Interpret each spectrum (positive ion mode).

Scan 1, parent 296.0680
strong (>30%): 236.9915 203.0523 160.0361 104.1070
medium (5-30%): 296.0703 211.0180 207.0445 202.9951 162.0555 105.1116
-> Likely Glycero-3-phosphocholine, C[N+](C)(C)CCOP(=O)([O-])OCC(O)CO (C8H20NO6P, [M+K]+). This scan alone may not settle the call. Confidence 0.73. Eluted at 16 s.
Candidates for C8H20NO6P [M+K]+, with the chance of each: Glycero-3-phosphocholine, C[N+](C)(C)CCOP(=O)([O-])OCC(O)CO (0.73); none of these (0.27)
Annotated peaks: m/z 236.9915 C5H11KO6P+ (*CCOP(=O)([O-])OCC(O)CO); m/z 104.1070 C5H14NO+ choline

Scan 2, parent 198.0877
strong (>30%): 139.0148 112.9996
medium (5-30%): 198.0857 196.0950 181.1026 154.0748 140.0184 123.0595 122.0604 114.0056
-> Ion formula probably C11H13NNaO+. This ion alone may not settle the call. Confidence 0.76. Eluted at 49 s.
Annotated peaks: m/z 122.0604 C7H8NO+ (loss of C4H5Na)

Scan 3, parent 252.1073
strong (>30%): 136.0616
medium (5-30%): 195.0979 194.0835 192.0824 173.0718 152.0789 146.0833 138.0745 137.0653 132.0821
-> [M+H]+ of C10H13N5O3; a weak lead is Deoxyadenosine, Nc1ncnc2c1ncn2C1CC(O)C(CO)O1 or something close to it. This scan alone may not settle the call. Confidence 0.57. Eluted at 56 s.
Candidates for C10H13N5O3 [M+H]+, with the chance of each: Deoxyadenosine, Nc1ncnc2c1ncn2C1CC(O)C(CO)O1 (0.39); cordycepin, Nc1ncnc2c1ncn2C1OC(CO)CC1O (0.07); 5'-deoxyadenosine, CC1OC(n2cnc3c(N)ncnc32)C(O)C1O (0.05); none of these (0.49)
Annotated peaks: m/z 136.0616 C5H6N5+ (loss of C5H8O3)

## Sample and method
Source given for the study: animalia
Mass spectrometer: maXis
Preparation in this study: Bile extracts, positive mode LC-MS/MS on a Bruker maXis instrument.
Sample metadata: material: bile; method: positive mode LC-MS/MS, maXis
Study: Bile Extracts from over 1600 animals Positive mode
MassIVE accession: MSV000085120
